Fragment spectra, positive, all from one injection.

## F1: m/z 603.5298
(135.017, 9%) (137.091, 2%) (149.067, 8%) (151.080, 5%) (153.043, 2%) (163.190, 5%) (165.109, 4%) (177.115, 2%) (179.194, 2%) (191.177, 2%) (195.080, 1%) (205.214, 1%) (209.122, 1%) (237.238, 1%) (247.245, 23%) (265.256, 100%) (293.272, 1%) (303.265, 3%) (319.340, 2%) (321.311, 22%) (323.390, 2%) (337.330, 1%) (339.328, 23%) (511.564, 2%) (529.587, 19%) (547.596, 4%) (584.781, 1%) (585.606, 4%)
Ion formula probably C39H71O4+. It comes off at 70.6 min.

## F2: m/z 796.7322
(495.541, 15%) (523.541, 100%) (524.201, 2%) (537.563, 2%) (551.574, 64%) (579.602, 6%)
Ion formula probably C49H98NO6+. It comes off at 70.7 min.
Annotated peaks: 523.541 C35H71O2+; 551.574 C37H75O2+

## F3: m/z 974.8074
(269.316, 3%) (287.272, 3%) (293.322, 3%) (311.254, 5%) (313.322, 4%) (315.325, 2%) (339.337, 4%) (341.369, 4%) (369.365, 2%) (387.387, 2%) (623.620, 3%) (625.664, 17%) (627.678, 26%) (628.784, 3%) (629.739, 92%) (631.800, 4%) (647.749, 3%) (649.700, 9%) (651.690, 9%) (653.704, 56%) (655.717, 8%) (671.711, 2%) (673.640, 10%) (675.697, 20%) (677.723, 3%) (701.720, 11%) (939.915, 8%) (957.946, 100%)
Ion formula probably C63H108NO6+. A better scan would help confirm this. It comes off at 70.4 min.

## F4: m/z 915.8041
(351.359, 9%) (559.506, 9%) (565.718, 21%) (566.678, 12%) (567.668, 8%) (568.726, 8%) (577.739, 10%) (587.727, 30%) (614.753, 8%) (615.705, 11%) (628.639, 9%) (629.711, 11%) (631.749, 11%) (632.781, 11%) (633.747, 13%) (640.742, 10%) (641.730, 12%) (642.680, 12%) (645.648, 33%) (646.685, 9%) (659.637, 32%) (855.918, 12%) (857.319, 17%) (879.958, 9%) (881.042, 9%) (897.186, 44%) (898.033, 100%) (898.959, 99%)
Ion formula probably C57H107N2O6+. Another ion of the same compound would help confirm this. It comes off at 70.7 min.

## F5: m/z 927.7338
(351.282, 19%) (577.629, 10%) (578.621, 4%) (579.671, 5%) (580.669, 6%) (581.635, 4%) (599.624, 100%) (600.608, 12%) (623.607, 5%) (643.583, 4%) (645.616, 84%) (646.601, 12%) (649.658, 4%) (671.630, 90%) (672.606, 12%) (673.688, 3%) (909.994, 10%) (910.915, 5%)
The ion is C59H100NaO6+. A better scan would help confirm this. (p = 0.96). It comes off at 70.3 min.
Annotated peaks: 623.607 C42H80NaO+; 643.583 C39H79O6+; 645.616 C43H81O3+

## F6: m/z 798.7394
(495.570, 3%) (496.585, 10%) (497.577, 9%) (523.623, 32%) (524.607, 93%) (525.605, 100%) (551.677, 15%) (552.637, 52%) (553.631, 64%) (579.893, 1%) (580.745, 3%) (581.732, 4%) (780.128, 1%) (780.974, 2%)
Ion formula probably C49H98NO6+. The selected precursor is its M+2 isotope peak. It comes off at 70.5 min.

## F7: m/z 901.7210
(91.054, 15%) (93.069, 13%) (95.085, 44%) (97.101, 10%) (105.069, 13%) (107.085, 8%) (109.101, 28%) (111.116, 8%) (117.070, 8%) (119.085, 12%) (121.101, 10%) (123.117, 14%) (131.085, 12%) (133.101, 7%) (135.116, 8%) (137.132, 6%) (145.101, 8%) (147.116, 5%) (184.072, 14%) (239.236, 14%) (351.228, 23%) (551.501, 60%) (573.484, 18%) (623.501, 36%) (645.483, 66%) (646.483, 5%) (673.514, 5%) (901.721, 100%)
Ion formula probably C57H98NaO6+. It comes off at 70.3 min.
Annotated peaks: 91.054 C7H7+; 93.069 C7H9+; 95.085 C7H11+; 97.101 C7H13+; 105.069 C8H9+; 107.085 C8H11+; 109.101 C8H13+; 111.116 C8H15+; 117.070 C9H9+; 119.085 C9H11+; 121.101 C9H13+; 123.117 C9H15+; 131.085 C10H11+; 133.101 C10H13+; 135.116 C10H15+; 137.132 C10H17+; 145.101 C11H13+; 147.116 C11H15+; 184.072 C9H12O4+•; 239.236 C16H31O+; 351.228 C22H32NaO2+; 645.483 C41H66NaO4+; 673.514 C43H70NaO4+; 901.721 C57H98NaO6+ (precursor)

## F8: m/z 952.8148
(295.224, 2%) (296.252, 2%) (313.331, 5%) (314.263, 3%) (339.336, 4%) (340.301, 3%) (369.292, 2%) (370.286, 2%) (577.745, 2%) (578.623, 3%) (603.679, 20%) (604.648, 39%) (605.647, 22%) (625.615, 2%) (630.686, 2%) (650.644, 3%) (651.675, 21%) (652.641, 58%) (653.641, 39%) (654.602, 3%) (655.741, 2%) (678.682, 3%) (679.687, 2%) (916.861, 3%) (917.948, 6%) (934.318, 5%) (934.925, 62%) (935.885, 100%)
Ion formula probably C61H108NO6+. The selected precursor is its M+2 isotope peak. It comes off at 70.7 min.

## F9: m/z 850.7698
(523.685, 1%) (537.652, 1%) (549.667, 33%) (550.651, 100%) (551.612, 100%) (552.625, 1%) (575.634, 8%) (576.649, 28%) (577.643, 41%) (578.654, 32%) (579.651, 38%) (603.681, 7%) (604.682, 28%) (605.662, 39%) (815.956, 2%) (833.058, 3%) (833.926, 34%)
Ion formula probably C53H102NO6+. The selected precursor is its M+2 isotope peak. It comes off at 70.5 min.

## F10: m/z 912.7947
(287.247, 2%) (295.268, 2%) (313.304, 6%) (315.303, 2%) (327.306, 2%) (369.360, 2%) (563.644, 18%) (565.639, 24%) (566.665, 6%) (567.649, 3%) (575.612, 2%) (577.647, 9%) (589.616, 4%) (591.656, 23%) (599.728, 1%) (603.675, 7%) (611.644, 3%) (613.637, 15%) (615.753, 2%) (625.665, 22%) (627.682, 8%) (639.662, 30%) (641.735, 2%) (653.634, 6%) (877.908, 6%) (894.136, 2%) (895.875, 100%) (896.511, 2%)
Ion formula probably C58H106NO6+. It comes off at 70.8 min.

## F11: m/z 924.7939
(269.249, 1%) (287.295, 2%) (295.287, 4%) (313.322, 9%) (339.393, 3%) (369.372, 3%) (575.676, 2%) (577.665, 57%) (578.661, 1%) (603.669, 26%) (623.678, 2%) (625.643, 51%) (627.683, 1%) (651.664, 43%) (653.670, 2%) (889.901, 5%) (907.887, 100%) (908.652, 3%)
Ion formula probably C59H106NO6+. It comes off at 70.5 min.

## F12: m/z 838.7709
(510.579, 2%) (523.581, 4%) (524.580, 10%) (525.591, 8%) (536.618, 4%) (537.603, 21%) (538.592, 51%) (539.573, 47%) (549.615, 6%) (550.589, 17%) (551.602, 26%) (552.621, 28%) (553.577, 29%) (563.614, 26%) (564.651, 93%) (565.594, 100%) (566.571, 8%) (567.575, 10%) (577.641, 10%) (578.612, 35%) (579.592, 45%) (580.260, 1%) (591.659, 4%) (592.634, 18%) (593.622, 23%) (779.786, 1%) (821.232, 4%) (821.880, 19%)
Ion formula probably C52H102NO6+. The selected precursor is its M+2 isotope peak. It comes off at 70.9 min.

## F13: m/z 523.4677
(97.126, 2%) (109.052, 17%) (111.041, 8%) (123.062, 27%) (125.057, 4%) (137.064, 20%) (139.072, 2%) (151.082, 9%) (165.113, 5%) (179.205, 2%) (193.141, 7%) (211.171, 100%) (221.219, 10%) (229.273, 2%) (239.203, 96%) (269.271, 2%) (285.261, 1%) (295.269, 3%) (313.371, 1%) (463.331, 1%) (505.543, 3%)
The ion is C33H63O4+. A better scan would help confirm this. It comes off at 70.5 min.

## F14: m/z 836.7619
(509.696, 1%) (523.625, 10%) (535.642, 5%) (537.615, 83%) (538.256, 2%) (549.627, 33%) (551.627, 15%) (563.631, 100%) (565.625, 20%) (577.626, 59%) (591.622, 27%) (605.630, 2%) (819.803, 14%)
The ion is C52H102NO6+. A better scan would help confirm this. It comes off at 70.8 min.

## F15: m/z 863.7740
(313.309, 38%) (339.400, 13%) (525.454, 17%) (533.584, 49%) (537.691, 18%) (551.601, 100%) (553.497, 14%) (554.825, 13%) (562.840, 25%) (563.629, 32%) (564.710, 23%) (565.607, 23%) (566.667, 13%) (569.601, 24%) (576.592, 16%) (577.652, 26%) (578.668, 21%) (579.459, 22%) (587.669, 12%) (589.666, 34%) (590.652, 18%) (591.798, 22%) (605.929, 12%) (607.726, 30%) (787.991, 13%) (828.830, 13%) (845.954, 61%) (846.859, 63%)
Ion formula probably C53H103N2O6+. Another ion of the same compound would help confirm this. It comes off at 70.5 min.

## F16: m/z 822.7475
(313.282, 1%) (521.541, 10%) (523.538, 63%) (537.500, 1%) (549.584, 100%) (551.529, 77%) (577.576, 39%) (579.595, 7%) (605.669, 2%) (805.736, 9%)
Ion formula probably C51H100NO6+. A better scan would help confirm this. It comes off at 70.8 min.

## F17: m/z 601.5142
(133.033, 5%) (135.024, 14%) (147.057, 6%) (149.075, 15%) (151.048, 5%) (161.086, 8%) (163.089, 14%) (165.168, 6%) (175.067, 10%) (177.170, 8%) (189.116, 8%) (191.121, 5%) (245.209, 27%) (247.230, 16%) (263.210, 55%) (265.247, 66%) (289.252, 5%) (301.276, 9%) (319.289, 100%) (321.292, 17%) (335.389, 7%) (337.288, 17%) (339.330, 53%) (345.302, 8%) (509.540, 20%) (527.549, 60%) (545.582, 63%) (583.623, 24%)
Ion formula probably C39H69O4+. A better scan would help confirm this. Some main peaks are unassigned, so the spectrum may be mixed. It comes off at 70.8 min.

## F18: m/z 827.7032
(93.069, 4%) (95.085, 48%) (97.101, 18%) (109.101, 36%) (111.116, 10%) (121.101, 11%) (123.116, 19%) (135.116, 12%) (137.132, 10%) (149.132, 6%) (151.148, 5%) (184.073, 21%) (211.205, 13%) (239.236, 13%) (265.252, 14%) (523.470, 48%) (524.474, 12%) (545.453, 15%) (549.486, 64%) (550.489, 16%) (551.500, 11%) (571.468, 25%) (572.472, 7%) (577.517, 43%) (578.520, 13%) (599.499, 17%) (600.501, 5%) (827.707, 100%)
By mass alone: 151.148 C11H19+, 149.132 C11H17+, 137.132 C10H17+, 135.116 C10H15+, 123.116 C9H15+, 121.101 C9H13+, 111.116 C8H15+, 109.101 C8H13+, 97.101 C7H13+, 95.085 C7H11+, 93.069 C7H9+. It comes off at 70.5 min.

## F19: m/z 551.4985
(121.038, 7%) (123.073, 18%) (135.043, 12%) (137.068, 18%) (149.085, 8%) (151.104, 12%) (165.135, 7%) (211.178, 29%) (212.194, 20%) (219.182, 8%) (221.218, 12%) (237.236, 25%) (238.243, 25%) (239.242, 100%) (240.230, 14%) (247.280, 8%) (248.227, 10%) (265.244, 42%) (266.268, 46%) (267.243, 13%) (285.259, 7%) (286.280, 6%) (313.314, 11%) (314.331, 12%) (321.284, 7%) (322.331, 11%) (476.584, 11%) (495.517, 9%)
Ion formula probably C35H67O4+. A better scan would help confirm this. It comes off at 70.6 min.

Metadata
Species: Homo sapiens
Instrument: LTQ Orbitrap Velos
Method: lipidomics, positive mode
Material: Calu-3 2B4 cells
Treatment: MERS-CoV expressing RFP infection
Time: 7 hours
Project: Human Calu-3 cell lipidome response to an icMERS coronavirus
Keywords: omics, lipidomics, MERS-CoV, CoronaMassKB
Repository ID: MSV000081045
